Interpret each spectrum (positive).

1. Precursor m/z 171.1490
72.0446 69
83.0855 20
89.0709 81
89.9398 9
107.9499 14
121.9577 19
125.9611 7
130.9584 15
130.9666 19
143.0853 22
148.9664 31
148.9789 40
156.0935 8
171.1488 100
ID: Ion C9H19N2O+, likely [M+H]+ of C9H18N2O; structure open. Elutes at 4.7 min.

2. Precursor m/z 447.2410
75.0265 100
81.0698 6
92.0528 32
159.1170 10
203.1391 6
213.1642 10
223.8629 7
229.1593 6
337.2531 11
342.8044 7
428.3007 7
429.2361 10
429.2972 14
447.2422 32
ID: By mass alone: 159.1170 C12H15+, 81.0698 C6H9+. Elutes at 4.6 min.

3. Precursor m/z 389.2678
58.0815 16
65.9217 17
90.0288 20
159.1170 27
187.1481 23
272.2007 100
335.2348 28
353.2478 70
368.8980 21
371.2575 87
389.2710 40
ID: Ion formula probably C24H37O4+. Class: Steroids and steroid derivatives. A better scan would help confirm this. Elutes at 4.2 min.
Annotated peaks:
  159.1170 C12H15+
  187.1481 C14H19+
  353.2478 C24H33O2+ loss of 2 H2O
  371.2575 C24H35O3+ loss of H2O
  389.2710 precursor
Structure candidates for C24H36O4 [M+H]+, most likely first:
  3,12-Diketocholanic acid, CC(CCC(=O)O)C1CCC2C3CCC4CC(=O)CCC4(C)C3CC(=O)C12C: 0.22
  something else: 0.78

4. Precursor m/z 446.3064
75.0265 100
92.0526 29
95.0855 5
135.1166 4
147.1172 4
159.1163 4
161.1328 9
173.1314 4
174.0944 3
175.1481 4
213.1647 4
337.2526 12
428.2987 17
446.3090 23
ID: Ion formula probably C27H44NO2S+. Elutes at 4.7 min.
Annotated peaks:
  75.0265 C3H7S+
  92.0526 C3H10NS+
  95.0855 C7H11+
  135.1166 C10H15+
  159.1163 C12H15+
  161.1328 C12H17+
  213.1647 C16H21+
  337.2526 C24H33O+
  428.2987 C27H42NOS+ loss of H2O
  446.3090 precursor
Structure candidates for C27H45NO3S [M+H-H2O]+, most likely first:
  CSCCNC(=O)CCC(C)C1CCC2C3C(=O)CC4CC(O)CCC4(C)C3CCC12C (in silico): 0.14
  something else: 0.86

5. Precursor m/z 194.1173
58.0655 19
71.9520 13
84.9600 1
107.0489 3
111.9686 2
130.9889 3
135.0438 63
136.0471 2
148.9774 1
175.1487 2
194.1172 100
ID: Tentatively (4-carboxyphenyl)methyl-trimethylazanium, C[N+](C)(C)Cc1ccc(C(=O)O)cc1 (C11H16NO2, [M]+). Elutes at 4.6 min.
Annotated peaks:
  58.0655 C3H8N+
  107.0489 C7H7O+ loss of C4H9NO
  135.0438 C8H7O2+ loss of C3H9N
  194.1172 precursor
Structure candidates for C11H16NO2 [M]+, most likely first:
  (4-carboxyphenyl)methyl-trimethylazanium, C[N+](C)(C)Cc1ccc(C(=O)O)cc1: 0.56
  (3-carboxyphenyl)methyl-trimethylazanium, C[N+](C)(C)Cc1cccc(C(=O)O)c1: 0.06
  something else: 0.38

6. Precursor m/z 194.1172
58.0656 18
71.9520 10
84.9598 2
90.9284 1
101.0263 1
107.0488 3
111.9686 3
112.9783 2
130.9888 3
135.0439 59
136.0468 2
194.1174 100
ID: Ion C11H16NO2+, likely [M]+ of C11H16NO2; structure open. Elutes at 4.3 min.
Annotated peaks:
  58.0656 C3H8N+
  107.0488 C7H7O+ loss of C4H9NO
  135.0439 C8H7O2+ loss of C3H9N
  194.1174 precursor
Structure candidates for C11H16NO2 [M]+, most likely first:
  (4-carboxyphenyl)methyl-trimethylazanium, C[N+](C)(C)Cc1ccc(C(=O)O)cc1: 0.48
  (3-carboxyphenyl)methyl-trimethylazanium, C[N+](C)(C)Cc1cccc(C(=O)O)c1: 0.03
  something else: 0.49

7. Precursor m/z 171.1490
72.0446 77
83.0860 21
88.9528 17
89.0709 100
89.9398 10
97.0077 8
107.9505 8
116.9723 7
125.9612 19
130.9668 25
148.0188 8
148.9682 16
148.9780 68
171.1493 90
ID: Ion C9H19N2O+, likely [M+H]+ of C9H18N2O; structure open. Elutes at 4.1 min.
Annotated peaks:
  72.0446 C3H6NO+ loss of C6H13N
  83.0860 C6H11+ loss of C3H8N2O
  89.0709 C3H9N2O+ loss of C6H10
  171.1493 precursor
Structure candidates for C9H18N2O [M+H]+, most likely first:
  3-Cyclohexyl-1,1-dimethylurea, CN(C)C(=O)NC1CCCCC1: 0.50
  something else: 0.50

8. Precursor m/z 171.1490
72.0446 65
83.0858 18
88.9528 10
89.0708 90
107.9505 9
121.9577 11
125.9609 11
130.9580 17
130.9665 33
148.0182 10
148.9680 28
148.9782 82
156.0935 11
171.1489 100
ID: Ion C9H19N2O+, likely [M+H]+ of C9H18N2O; structure open. Elutes at 4.4 min.

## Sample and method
Species: Rattus norvegicus
Instrument: Q Exactive
Sample metadata: extract: 50% MeOH; setting: site MI; method: C18 reverse phase, positive mode, Q Exactive; material: cecum
Title: CMI - SEED - Cecum Metabolomics
Repository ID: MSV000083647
